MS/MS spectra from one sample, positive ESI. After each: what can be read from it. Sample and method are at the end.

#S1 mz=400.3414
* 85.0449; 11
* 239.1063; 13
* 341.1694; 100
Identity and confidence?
The ion is C23H46NO4+. Much of the strong signal is not assigned to this ion. Retention 7.2 min.

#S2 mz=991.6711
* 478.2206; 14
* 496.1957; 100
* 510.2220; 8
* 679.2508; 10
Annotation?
Best ion formula, uncertain: C48H101N2O14P2+. Retention 7.3 min.

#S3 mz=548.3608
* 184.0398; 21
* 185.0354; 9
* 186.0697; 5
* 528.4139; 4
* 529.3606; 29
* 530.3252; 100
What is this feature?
A weak lead: LPC 20:3, C28H52NO7P, [M+H]+. What was isolated is the M+2 isotope of that ion. Retention 7.3 min.

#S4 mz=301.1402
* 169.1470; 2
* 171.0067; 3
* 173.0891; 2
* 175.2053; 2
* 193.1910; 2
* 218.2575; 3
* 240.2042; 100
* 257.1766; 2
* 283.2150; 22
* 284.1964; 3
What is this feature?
The ion is C16H22NaO4+. This ion alone may not settle the call. Retention 7.3 min.

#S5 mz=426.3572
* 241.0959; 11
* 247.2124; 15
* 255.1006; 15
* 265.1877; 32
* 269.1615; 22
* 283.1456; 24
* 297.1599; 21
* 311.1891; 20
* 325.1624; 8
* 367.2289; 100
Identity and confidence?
Best ion formula, uncertain: C25H48NO4+. A better scan would help confirm this. Much of the strong signal is not assigned to this ion. Retention 7.5 min.

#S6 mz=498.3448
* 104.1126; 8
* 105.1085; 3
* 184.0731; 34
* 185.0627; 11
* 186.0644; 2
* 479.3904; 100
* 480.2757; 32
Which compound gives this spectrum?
Best ion formula, uncertain: C24H51NO7P+. What was isolated is the M+2 isotope of that ion. Retention 7.5 min.

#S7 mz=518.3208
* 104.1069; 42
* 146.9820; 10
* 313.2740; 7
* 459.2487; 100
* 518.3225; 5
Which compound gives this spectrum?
Likely the lipid LPC 16:0 (C24H50NO7P, [M+Na]+). Retention 7.5 min.
Peaks: 104.1069 C5H14NO+ | 146.9820 C2H5NaO4P+ | 313.2740 C19H37O3+ | 459.2487 C21H41NaO7P+ (loss of C3H9N) | 518.3225 C24H50NNaO7P+ precursor

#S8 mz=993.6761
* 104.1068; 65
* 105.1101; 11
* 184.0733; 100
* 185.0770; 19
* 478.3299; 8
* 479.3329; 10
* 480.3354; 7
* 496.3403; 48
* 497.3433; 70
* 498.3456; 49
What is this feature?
Best ion formula, uncertain: C48H101N2O14P2+. What was isolated is the M+2 isotope of that ion. Retention 7.5 min.

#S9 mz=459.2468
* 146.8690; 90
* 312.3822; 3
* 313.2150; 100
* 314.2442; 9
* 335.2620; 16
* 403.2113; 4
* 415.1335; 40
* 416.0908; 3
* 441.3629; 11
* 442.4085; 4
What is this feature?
Best ion formula, uncertain: C21H41NaO7P+. A better scan would help confirm this. Retention 7.6 min.

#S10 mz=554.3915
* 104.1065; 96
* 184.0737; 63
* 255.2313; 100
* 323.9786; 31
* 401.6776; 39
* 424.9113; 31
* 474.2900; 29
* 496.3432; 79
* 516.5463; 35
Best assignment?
Best ion formula, uncertain: C26H57N3O7P+. A better scan would help confirm this. Retention 7.7 min.
Peaks: 104.1065 C5H14NO+ | 184.0737 C5H15NO4P+ | 255.2313 C16H31O2+

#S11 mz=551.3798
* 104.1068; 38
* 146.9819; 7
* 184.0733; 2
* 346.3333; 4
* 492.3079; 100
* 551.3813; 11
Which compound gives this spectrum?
Losses from the precursor: C3H9N to 492.3079. Fragments with one fitting formula: 104.1068 C5H14NO+. Often a marker: 104.1068 (choline); isomers are possible. Retention 7.7 min.

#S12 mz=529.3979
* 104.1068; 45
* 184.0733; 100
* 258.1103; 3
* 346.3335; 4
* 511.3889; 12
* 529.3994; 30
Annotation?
Losses from the precursor: H2O to 511.3889. Candidate ion formulas, none certain: C32H53N2O4+ (89% of fragment height). The first would be C32H52N2O4 as [M+H]+. Under C32H53N2O4+: assigned ions: 511.3889 C32H51N2O3+, 104.1068 C5H14NO+. Retention 7.7 min.

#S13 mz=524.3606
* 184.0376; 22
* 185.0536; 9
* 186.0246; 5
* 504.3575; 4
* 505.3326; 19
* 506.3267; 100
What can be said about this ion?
Best ion formula, uncertain: C26H53NO7P+. What was isolated is the M+2 isotope of that ion. Retention 7.7 min.

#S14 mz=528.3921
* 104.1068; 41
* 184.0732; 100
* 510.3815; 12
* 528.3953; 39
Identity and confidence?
Losses from the precursor: H2O to 510.3815. Fragments with one fitting formula: 104.1068 C5H14NO+. Often a marker: 104.1068 (choline); isomers are possible. Retention 7.7 min.

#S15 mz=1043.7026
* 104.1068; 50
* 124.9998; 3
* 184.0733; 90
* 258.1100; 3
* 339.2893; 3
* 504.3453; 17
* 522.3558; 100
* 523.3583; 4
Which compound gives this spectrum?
The ion is C52H105N2O14P2+. Retention 7.8 min.
Peaks: 104.1068 C5H14NO+ | 184.0733 C5H15NO4P+

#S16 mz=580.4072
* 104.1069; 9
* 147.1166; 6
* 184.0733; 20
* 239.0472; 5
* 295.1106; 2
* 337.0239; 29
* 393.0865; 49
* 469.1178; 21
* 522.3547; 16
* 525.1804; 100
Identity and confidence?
Best ion formula, uncertain: C28H59N3O7P+. A better scan would help confirm this. Much of the strong signal is not assigned to this ion. Retention 7.8 min.

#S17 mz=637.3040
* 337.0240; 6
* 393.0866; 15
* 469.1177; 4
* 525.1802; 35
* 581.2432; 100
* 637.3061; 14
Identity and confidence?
Best ion formula, uncertain: C33H51O8P2+. This ion alone may not settle the call. Retention 7.8 min.
Peaks: 337.0240 C11H15O8P2+ | 393.0866 C15H23O8P2+ | 525.1802 C25H35O8P2+ (loss of C8H16) | 581.2432 C29H43O8P2+ (loss of C4H8) | 637.3061 C33H51O8P2+ precursor

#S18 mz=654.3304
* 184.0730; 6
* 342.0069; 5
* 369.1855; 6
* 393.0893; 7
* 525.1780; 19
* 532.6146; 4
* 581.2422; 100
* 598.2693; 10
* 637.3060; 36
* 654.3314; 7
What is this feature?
Best ion formula, uncertain: C33H54NO8P2+. Retention 7.8 min.
Structure candidates for C33H50O8P2 [M+NH4]+, most likely first: CC(C)(C)c1ccc(OP2(=O)OCC3(CO2)COP(=O)(Oc2ccc(C(C)(C)C)cc2C(C)(C)C)OC3)c(C(C)(C)C)c1: 0.33 | something else: 0.67
Peaks: 184.0730 C5H15NO4P+ | 342.0069 C16H10NO4P2+ | 581.2422 C29H43O8P2+ (loss of C4H11N) | 598.2693 C29H46NO8P2+ (loss of C4H8) | 637.3060 C33H51O8P2+ (loss of NH3) | 654.3314 C33H54NO8P2+ precursor

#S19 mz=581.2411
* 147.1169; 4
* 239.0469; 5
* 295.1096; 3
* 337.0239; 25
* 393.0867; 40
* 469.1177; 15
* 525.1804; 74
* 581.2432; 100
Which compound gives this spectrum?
Losses from the precursor: C4H8 to 525.1804. Fragments with one fitting formula: 147.1169 C11H15+. Candidate ion formulas, none certain: C29H43O8P2+ (100% of fragment height); C23H42NaO15+ (100% of fragment height). Retention 7.9 min.

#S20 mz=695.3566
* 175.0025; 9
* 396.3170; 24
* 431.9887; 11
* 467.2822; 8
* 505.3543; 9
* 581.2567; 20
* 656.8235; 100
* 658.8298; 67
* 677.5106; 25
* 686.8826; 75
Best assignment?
Best ion formula, uncertain: C35H57N2O8P2+. This ion alone may not settle the call. Much of the strong signal is not assigned to this ion. Retention 8.0 min.

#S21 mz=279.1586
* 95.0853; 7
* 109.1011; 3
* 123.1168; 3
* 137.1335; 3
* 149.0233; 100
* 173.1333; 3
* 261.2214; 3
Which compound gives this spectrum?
[M+H]+ of C16H22O4; a weak lead is Dibutyl phthalate, CCCCOC(=O)c1ccccc1C(=O)OCCCC or something close to it. Likely class: Benzene and substituted derivatives. Retention 8.1 min.
Structure candidates for C16H22O4 [M+H]+, most likely first: Dibutyl phthalate, CCCCOC(=O)c1ccccc1C(=O)OCCCC: 0.51 | Diisobutyl phthalate, CC(C)COC(=O)c1ccccc1C(=O)OCC(C)C: 0.07 | MEHP, CCCCC(CC)COC(=O)c1ccccc1C(=O)O: 0.05 | something else: 0.37
Peaks: 95.0853 C7H11+ (loss of C9H12O4) | 149.0233 C8H5O3+ (loss of C8H18O)

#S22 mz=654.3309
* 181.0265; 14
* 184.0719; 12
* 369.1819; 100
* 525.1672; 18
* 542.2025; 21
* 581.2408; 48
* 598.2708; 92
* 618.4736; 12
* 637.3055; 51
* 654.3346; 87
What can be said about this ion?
Best ion formula, uncertain: C33H54NO8P2+. A better scan would help confirm this. Retention 8.2 min.
Peaks: 181.0265 C5H10O5P+ | 369.1819 C19H30O5P+ | 581.2408 C29H43O8P2+ (loss of C4H11N) | 598.2708 C29H46NO8P2+ (loss of C4H8) | 637.3055 C33H51O8P2+ (loss of NH3) | 654.3346 C33H54NO8P2+ precursor

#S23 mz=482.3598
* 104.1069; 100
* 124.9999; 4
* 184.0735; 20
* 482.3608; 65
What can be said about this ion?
Likely the lipid LPC O-16:0 (C24H52NO6P, [M+H]+). Retention 8.2 min.
Peaks: 104.1069 C5H14NO+ | 124.9999 C2H6O4P+ | 184.0735 C5H15NO4P+ | 482.3608 C24H53NO6P+ precursor

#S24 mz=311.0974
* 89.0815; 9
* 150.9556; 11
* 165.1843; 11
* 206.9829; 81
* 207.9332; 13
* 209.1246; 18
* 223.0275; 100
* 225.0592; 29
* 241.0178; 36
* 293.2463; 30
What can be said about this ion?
Reads as siloxane background ion. A better scan would help confirm this. Retention 8.4 min.

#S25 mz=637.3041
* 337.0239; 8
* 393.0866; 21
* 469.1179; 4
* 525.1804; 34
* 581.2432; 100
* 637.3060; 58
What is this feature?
Losses from the precursor: C4H8 to 581.2432. Candidate ion formulas, none certain: C29H49O15+ (93% of fragment height); C33H51O8P2+ (100% of fragment height). The first would be C29H48O15 as [M+H]+. Under C29H49O15+: main product ions: 581.2432 C25H41O15+, 525.1804 C21H33O15+, 469.1179 C17H25O15+, 393.0866 C11H21O15+, 337.0239 C7H13O15+. Retention 8.4 min.

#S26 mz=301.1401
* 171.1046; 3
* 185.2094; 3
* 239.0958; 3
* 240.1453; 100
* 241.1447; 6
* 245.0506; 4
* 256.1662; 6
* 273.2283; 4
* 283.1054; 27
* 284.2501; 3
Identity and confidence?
Best ion formula, uncertain: C16H22NaO4+. A better scan would help confirm this. Retention 8.4 min.

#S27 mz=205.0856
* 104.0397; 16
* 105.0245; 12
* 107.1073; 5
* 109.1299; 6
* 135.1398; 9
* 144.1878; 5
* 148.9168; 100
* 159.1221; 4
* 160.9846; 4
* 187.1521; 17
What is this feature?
Best ion formula, uncertain: C12H13O3+. A better scan would help confirm this. Much of the strong signal is not assigned to this ion. Retention 8.4 min.

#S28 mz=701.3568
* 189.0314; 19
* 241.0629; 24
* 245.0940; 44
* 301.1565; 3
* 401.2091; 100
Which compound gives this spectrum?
Best ion formula, uncertain: C35H59O10P2+. Retention 8.6 min.
Peaks: 189.0314 C7H10O4P+ | 241.0629 C11H14O4P+ | 245.0940 C11H18O4P+ | 401.2091 C20H34O6P+

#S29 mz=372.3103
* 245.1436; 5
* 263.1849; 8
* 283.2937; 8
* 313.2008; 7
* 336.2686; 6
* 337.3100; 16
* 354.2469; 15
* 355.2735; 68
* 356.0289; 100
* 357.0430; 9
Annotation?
Best ion formula, uncertain: C21H42NO4+. Much of the strong signal is not assigned to this ion. Retention 8.6 min.

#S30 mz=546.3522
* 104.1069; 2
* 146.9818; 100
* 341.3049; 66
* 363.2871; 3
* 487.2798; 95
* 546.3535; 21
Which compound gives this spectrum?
Likely the lipid LPC 18:0 (C26H54NO7P, [M+Na]+). Retention 8.7 min.
Peaks: 146.9818 C2H5NaO4P+ | 341.3049 C21H41O3+ | 487.2798 C23H45NaO7P+ (loss of C3H9N) | 546.3535 C26H54NNaO7P+ precursor

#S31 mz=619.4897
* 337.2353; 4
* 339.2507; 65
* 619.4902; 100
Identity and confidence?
Best ion formula, uncertain: C36H68NaO6+. A better scan would help confirm this. Retention 8.7 min.
Peaks: 337.2353 C18H34NaO4+ | 339.2507 C18H36NaO4+ | 619.4902 C36H68NaO6+ precursor

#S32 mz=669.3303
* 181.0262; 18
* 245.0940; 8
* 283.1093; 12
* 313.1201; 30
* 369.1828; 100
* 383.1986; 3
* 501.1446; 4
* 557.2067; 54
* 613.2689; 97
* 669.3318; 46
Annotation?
Losses from the precursor: C4H8 to 613.2689. Candidate ion formulas, none certain: C34H55O9P2+ (100% of fragment height). Retention 8.8 min.

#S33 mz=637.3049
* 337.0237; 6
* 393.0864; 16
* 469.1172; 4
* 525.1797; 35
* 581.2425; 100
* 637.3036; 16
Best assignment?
Losses from the precursor: C4H8 to 581.2425. Candidate ion formulas, none certain: C33H51O8P2+ (100% of fragment height). Retention 8.9 min.

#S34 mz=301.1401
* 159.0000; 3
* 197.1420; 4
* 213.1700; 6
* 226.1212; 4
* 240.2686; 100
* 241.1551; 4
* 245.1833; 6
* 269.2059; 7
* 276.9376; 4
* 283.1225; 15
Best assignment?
Best ion formula, uncertain: C16H22NaO4+. A better scan would help confirm this. Retention 9.0 min.

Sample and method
Instrument: LTQ Velos ETD
Run type: pooled QC
Method: LC-MS/MS lipidomics positive mode
Dataset: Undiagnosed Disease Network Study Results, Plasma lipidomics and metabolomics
